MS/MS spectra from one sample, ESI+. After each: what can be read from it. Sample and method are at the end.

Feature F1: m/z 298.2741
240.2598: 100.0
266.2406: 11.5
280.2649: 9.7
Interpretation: Ion formula probably C18H36NO2+. Some main peaks are unassigned, so the spectrum may be mixed. RT 26.1 min.

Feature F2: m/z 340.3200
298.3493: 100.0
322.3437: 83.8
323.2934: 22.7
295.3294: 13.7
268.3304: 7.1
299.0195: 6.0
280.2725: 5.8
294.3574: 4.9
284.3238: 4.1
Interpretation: Ion formula probably C21H42NO2+. Some main peaks are unassigned, so the spectrum may be mixed. RT 27.7 min.

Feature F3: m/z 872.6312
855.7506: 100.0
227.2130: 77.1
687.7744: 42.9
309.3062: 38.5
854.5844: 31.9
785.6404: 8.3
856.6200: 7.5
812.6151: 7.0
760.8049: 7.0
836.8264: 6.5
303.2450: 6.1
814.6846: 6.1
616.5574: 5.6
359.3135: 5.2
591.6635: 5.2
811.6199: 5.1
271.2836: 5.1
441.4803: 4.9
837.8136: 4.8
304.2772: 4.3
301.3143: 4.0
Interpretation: Composition C44H90NO15+; not identified further. A better scan would help confirm this. Some main peaks are unassigned, so the spectrum may be mixed. RT 24.7 min.

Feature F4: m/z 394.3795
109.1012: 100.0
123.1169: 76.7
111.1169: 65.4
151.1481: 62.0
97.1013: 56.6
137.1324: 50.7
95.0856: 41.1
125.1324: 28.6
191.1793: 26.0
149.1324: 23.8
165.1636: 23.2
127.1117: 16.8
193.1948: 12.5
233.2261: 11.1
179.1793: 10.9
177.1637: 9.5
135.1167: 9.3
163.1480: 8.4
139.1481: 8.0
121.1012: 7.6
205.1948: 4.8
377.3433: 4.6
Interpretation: Fragments with one fitting formula: 165.1636 C12H21+, 163.1480 C12H19+, 151.1481 C11H19+, 149.1324 C11H17+, 139.1481 C10H19+, 137.1324 C10H17+, 135.1167 C10H15+, 125.1324 C9H17+, 123.1169 C9H15+, 121.1012 C9H13+, 111.1169 C8H15+, 109.1012 C8H13+, 97.1013 C7H13+, 95.0856 C7H11+. Candidate ion formulas, none certain: C24H48N3O+ 0.15. RT 29.4 min.

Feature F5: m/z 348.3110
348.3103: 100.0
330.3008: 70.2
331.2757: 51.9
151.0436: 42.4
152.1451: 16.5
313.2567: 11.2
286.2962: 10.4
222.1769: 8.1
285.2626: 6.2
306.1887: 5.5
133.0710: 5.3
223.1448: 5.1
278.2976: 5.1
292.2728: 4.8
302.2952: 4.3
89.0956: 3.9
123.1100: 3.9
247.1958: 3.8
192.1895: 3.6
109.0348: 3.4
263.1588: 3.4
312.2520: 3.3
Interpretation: Precursor loses H2O to 330.3008. Fragments with one fitting formula: 89.0956 C5H13O+. RT 24.9 min.

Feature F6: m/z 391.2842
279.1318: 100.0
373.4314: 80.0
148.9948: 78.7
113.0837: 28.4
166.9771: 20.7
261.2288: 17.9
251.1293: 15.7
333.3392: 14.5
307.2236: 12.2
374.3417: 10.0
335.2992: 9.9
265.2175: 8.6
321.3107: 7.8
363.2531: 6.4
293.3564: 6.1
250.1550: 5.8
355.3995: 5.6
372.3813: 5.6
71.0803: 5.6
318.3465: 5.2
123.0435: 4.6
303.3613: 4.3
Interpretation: Composition C24H39O4+; not identified further. A better scan would help confirm this. Some main peaks are unassigned, so the spectrum may be mixed. RT 30.1 min.

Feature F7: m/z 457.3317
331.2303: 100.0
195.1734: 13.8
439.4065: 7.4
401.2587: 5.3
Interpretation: Ion formula probably C29H45O4+. Some main peaks are unassigned, so the spectrum may be mixed. RT 29.2 min.

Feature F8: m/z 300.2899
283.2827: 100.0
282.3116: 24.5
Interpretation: Ion formula probably C18H38NO2+. Some main peaks are unassigned, so the spectrum may be mixed. RT 28.1 min.

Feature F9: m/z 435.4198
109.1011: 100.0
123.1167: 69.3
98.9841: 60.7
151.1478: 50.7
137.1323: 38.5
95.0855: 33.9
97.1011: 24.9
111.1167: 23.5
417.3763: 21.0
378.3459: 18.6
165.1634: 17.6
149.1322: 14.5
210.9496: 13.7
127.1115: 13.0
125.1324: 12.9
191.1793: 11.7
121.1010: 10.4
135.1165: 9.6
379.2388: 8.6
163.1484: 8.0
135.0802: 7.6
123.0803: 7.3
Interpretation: Fragments with one fitting formula: 163.1484 C12H19+, 151.1478 C11H19+, 149.1322 C11H17+, 137.1323 C10H17+, 135.1165 C10H15+, 125.1324 C9H17+, 123.1167 C9H15+, 121.1010 C9H13+, 111.1167 C8H15+, 109.1011 C8H13+, 97.1011 C7H13+, 95.0855 C7H11+. RT 27.8 min.

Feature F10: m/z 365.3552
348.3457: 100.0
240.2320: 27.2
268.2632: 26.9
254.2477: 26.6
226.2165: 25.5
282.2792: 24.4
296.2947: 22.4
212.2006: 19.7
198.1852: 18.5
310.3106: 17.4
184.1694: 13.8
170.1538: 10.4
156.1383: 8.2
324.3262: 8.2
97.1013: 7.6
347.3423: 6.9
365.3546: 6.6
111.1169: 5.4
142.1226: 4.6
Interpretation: Fragments with one fitting formula: 111.1169 C8H15+, 97.1013 C7H13+. RT 28.7 min.

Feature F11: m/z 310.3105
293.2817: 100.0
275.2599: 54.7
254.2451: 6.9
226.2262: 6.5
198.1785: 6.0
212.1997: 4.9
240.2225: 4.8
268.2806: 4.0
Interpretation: Ion formula probably C20H40NO+. RT 30.0 min.
Peaks:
- m/z 212.1997 C13H26NO+ (C7H14 lost)
- m/z 293.2817 C20H37O+ (NH3 lost)

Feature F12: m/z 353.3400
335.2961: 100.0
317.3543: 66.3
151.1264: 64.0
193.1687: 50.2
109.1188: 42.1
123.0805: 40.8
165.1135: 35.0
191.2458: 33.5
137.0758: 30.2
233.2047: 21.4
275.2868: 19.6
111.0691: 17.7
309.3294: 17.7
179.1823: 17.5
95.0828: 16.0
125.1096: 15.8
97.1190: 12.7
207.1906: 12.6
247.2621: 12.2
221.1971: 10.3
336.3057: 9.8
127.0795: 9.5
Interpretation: Composition C23H45O2+; not identified further. A better scan would help confirm this. Some main peaks are unassigned, so the spectrum may be mixed. RT 24.7 min.

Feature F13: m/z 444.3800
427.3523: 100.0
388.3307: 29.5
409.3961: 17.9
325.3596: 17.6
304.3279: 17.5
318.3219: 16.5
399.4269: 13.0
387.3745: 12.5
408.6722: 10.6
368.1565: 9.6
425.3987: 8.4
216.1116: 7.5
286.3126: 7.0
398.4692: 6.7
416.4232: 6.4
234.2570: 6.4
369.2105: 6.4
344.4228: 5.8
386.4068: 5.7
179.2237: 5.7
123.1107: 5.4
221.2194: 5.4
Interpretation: Precursor loses NH3 to 427.3523. Candidate ion formulas, none certain: C24H50N3O4+ 0.56. If right, neutral C24H49N3O4, [M+H]+. If C24H50N3O4+: fragments: 427.3523 C24H47N2O4+, 325.3596 C21H45N2+, 286.3126 C18H40NO+. RT 26.3 min.

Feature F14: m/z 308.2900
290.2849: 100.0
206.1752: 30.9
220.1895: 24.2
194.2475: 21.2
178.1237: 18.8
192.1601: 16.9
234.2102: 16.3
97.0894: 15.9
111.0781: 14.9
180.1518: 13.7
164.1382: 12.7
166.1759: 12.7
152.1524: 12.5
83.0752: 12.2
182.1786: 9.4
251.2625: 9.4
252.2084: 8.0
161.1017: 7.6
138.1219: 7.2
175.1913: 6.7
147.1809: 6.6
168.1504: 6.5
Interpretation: Fragments with one fitting formula: 164.1382 C6H18N3O2+. RT 24.5 min.

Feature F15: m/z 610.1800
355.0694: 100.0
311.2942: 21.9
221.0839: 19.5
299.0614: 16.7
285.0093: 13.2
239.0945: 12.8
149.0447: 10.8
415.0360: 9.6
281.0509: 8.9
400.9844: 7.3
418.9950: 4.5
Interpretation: Reads as siloxane background ion. RT 30.1 min.

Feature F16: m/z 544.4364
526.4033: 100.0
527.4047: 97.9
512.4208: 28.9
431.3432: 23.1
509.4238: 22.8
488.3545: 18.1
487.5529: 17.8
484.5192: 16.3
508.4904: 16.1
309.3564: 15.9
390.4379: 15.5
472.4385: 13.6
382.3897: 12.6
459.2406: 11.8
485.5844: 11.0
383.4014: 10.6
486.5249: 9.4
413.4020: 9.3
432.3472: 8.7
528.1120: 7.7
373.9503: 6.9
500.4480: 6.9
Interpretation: Candidate ion formulas, none certain: C34H58NO4+ 0.28. RT 29.2 min.

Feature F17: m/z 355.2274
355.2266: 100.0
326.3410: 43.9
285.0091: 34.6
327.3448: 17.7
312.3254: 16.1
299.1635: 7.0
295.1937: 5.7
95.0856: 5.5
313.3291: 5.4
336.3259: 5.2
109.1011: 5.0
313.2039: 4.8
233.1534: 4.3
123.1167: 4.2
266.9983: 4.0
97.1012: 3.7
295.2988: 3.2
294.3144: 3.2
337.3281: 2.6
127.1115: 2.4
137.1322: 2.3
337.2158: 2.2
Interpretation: Precursor loses C4H8 to 299.1635. Fragments with one fitting formula: 123.1167 C9H15+, 109.1011 C8H13+, 97.1012 C7H13+, 95.0856 C7H11+. RT 25.7 min.

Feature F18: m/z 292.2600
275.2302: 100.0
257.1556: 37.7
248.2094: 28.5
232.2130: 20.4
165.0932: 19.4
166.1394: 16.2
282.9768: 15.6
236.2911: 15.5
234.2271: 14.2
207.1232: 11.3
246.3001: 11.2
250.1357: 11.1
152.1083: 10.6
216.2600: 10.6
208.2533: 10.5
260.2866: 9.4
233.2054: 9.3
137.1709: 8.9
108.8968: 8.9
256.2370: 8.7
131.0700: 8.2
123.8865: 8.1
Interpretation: Unassigned. RT 28.0 min.

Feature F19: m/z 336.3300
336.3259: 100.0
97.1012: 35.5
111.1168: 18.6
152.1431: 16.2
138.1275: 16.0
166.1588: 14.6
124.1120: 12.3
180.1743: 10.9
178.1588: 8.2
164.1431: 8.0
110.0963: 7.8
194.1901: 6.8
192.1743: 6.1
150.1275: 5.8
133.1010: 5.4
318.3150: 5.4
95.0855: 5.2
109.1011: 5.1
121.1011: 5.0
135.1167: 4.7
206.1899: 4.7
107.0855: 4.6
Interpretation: Fragments with one fitting formula: 135.1167 C10H15+, 133.1010 C10H13+, 124.1120 C8H14N+, 121.1011 C9H13+, 111.1168 C8H15+, 110.0963 C7H12N+, 109.1011 C8H13+, 107.0855 C8H11+, 97.1012 C7H13+, 95.0855 C7H11+. RT 28.0 min.

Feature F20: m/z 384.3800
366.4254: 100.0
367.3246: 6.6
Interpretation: Ion formula probably C24H50NO2+. A better scan would help confirm this. Some main peaks are unassigned, so the spectrum may be mixed. RT 28.8 min.

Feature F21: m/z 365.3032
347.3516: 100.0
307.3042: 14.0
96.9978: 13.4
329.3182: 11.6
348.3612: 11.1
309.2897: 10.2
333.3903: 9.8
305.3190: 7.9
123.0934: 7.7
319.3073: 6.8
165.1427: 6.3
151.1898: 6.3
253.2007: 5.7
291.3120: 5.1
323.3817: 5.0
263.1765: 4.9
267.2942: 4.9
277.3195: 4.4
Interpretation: Composition C23H41O3+; not identified further. A better scan would help confirm this. RT 25.1 min.

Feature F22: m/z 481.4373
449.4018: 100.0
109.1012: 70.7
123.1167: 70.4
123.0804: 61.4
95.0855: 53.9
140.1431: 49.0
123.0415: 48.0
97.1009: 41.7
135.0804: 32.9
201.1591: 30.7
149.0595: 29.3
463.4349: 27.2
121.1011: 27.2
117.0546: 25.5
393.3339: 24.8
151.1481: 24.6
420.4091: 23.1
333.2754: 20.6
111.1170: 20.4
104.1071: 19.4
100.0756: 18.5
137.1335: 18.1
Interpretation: Fragments with one fitting formula: 151.1481 C11H19+, 140.1431 C9H18N+, 137.1335 C10H17+, 123.1167 C9H15+, 121.1011 C9H13+, 117.0546 C5H9O3+, 111.1170 C8H15+, 109.1012 C8H13+, 104.1071 C5H14NO+, 97.1009 C7H13+, 95.0855 C7H11+. Candidate ion formulas, none certain: C29H57N2O3+ 0.11. RT 25.3 min.

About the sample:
Sample origin: Homo sapiens
Mass spectrometer: LTQ Orbitrap Velos
Preparation in this study: MPLEx chloroform/methanol extraction of cells, lipid (organic) phase dried; LC-MS/MS lipidomics in positive mode on a C18 HSS T3 column, LTQ Orbitrap Velos.
Material: primary lung fibroblasts
Treatment: mock infection (control)
Time: 24 h
Method: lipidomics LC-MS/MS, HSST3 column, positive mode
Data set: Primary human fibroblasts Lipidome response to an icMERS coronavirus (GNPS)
